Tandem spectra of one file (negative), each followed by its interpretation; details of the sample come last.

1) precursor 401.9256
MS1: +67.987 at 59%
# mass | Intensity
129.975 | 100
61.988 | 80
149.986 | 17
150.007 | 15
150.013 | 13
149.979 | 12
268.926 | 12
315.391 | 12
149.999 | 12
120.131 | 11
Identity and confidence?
Reads as salt cluster ion (C5H5NO13Na5-). Confidence 0.97. tR 7.5 min. Energy setting: 35.

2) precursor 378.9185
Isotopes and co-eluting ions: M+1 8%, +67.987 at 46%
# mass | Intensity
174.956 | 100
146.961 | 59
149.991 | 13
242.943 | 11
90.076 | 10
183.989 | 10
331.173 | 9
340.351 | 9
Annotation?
Likely inorganic or metal-containing ion. Confidence 0.80. tR 6.5 min. Energy setting: 35.

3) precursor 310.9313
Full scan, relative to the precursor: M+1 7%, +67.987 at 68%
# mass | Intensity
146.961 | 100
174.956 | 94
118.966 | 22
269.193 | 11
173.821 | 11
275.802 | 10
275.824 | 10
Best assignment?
Likely inorganic or metal-containing ion. Confidence 0.80. tR 5.8 min. Energy setting: 35.

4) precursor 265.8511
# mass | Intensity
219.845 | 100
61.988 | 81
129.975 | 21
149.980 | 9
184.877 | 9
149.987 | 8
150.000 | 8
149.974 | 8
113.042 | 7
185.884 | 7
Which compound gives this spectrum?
Likely inorganic or metal-containing ion. This scan alone may not settle the call. Confidence 0.78. The spectrum may be mixed. tR 5.5 min. Energy setting: 35.

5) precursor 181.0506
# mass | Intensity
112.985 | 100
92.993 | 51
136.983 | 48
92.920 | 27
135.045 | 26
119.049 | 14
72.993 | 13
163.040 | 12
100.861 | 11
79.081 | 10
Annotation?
Composition C9H9O4-; not identified further. Much of the strong signal is not assigned to this ion. The spectrum may be mixed. tR 5.6 min. Energy setting: 35.

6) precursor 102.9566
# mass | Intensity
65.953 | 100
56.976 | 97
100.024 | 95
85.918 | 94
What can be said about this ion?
Likely inorganic or metal-containing ion. Confidence 0.65. tR 5.6 min. Energy setting: 35.

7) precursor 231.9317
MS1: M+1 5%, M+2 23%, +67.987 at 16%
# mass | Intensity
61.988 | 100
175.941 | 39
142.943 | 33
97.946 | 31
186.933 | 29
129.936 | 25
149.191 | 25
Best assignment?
Likely inorganic or metal-containing ion. Confidence 0.80. tR 6.6 min. Energy setting: 35.

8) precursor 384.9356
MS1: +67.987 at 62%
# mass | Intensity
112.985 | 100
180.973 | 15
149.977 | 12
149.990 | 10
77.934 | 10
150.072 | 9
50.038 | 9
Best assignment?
Reads as salt cluster ion (C6O6F9Na2-). Confidence 0.94. tR 6.0 min. Energy setting: 35.

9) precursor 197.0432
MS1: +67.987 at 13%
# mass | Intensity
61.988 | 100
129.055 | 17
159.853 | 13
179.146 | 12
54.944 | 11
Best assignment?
Ion formula probably C7H10NaO5-. This ion alone may not settle the call. Much of the strong signal is not assigned to this ion. tR 6.2 min. Energy setting: 35.

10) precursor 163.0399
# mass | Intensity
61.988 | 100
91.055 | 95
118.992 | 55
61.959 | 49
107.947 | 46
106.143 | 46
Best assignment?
Composition C9H7O3-; not identified further. Much of the strong signal is not assigned to this ion. The spectrum may be mixed. tR 6.7 min. Energy setting: 35.

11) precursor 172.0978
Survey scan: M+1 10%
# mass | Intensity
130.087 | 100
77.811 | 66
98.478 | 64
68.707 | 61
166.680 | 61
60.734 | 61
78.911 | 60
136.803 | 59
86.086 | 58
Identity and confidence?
Likely formula C8H15NO3 ([M-H]-, ion C8H14NO3-). Much of the strong signal is not assigned to this ion. tR 7.3 min. Energy setting: 35.

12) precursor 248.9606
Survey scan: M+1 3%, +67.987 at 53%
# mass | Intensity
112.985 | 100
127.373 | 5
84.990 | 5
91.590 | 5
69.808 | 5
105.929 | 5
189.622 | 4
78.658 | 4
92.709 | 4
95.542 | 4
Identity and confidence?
Likely inorganic or metal-containing ion. This scan alone may not settle the call. Confidence 0.78. tR 7.3 min. Energy setting: 35.

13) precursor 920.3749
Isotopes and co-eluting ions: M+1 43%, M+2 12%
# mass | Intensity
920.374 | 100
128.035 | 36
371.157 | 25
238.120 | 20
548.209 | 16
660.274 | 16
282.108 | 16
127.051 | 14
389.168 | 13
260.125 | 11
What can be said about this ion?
Ion formula probably C37H58N7O20-. Confidence 0.75. tR 5.3 min. Energy setting: 35.
Annotated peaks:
  127.051: C5H7N2O2-
  128.035: C5H6NO3-
  238.120: C11H16N3O3-
  260.125: C10H18N3O5-
  282.108: C12H16N3O5-
  371.157: C15H23N4O7-
  389.168: C15H25N4O8-
  920.374: C37H58N7O20- precursor

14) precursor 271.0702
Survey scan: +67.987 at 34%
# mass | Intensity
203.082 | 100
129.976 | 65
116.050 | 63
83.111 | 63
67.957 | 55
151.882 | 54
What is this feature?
Ion formula probably C12H12N2NaO4-. This ion alone may not settle the call. Much of the strong signal is not assigned to this ion. tR 5.5 min. Energy setting: 35.

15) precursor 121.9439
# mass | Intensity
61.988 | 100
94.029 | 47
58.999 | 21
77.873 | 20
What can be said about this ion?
Likely inorganic or metal-containing ion. This scan alone may not settle the call. Confidence 0.78. The spectrum may be mixed. tR 6.9 min. Energy setting: 35.

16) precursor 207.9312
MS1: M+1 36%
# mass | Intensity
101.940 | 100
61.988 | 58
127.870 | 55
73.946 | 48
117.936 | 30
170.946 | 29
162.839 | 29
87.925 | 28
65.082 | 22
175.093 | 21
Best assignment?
Likely inorganic or metal-containing ion. Confidence 0.80. tR 6.8 min. Energy setting: 35.

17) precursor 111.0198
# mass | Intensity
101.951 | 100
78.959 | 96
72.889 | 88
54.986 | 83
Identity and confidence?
Likely inorganic or metal-containing ion. Confidence 0.65. tR 7.4 min. Energy setting: 35.

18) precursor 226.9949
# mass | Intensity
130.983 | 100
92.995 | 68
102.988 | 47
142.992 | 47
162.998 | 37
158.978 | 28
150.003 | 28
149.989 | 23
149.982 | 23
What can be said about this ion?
Ion formula probably C5H2F7O2-. This spectrum alone may not be enough to confirm it. Much of the strong signal is not assigned to this ion. The spectrum may be mixed. tR 6.3 min. Energy setting: 35.

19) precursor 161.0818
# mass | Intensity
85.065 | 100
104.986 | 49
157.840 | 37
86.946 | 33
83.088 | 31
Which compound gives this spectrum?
Ion formula probably C7H13O4-. The spectrum may be mixed. tR 5.5 min. Energy setting: 35.

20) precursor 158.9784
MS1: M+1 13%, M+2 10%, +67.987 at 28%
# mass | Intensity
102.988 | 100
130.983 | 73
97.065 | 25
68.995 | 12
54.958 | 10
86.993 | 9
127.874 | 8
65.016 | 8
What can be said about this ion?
Precursor loses CO to 130.983. tR 6.8 min. Energy setting: 35.

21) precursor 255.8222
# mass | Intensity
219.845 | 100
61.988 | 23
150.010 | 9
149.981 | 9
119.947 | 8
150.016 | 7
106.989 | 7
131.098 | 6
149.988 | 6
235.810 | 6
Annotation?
Likely inorganic or metal-containing ion. This scan alone may not settle the call. Confidence 0.78. tR 5.6 min. Energy setting: 35.

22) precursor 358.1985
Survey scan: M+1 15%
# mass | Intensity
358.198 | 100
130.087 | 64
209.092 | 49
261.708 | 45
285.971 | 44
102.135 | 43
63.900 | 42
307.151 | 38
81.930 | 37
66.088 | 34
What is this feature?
Composition C16H28N3O6-; not identified further. This scan alone may not settle the call. tR 7.3 min. Energy setting: 35.

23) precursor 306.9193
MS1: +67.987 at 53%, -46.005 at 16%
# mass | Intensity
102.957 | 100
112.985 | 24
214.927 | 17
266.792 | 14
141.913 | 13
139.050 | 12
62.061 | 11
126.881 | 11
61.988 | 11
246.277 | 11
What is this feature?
Reads as salt cluster ion (C4H4O8ClNa4-). Confidence 0.94. tR 7.5 min. Energy setting: 35.

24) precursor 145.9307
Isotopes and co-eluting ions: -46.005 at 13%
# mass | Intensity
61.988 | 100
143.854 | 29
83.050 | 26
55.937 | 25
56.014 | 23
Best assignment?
Not annotated. tR 7.0 min. Energy setting: 35.

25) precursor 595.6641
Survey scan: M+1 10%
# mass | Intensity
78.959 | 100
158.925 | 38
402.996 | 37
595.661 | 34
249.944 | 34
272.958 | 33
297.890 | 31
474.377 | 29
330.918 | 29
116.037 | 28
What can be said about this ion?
Likely inorganic or metal-containing ion. Confidence 0.65. tR 6.4 min. Energy setting: 35.

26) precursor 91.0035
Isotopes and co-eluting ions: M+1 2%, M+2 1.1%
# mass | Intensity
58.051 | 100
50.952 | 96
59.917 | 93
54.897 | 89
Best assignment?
Likely inorganic or metal-containing ion. Confidence 0.65. tR 5.9 min. Energy setting: 35.

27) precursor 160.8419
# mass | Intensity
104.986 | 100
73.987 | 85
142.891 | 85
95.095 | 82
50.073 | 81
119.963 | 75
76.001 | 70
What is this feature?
Likely inorganic or metal-containing ion. This scan alone may not settle the call. Confidence 0.78. tR 6.9 min. Energy setting: 35.

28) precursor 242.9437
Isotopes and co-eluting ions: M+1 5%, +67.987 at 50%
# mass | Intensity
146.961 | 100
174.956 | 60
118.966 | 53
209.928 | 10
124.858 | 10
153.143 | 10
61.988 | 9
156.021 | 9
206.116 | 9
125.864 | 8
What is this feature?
Likely inorganic or metal-containing ion. This scan alone may not settle the call. Confidence 0.78. tR 5.5 min. Energy setting: 35.

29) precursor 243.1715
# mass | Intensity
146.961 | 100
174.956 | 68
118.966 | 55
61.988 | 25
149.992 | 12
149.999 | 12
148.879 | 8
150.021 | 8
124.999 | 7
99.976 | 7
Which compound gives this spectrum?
Ion formula probably C12H23N2O3-. Much of the strong signal is not assigned to this ion. The spectrum may be mixed. tR 6.8 min. Energy setting: 35.

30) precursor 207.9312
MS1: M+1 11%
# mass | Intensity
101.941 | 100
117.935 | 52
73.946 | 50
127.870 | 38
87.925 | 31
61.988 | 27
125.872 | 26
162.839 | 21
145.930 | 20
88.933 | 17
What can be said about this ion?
Likely inorganic or metal-containing ion. Confidence 0.80. tR 5.4 min. Energy setting: 35.

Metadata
Species: Vibrio cholerae
Instrument: Thermo Fusion Orbitrap
Run details: strain: N16961 background; method: rp neg; material: bacterial cells; sample source: Bacterial origin; factor: mutanat
Title: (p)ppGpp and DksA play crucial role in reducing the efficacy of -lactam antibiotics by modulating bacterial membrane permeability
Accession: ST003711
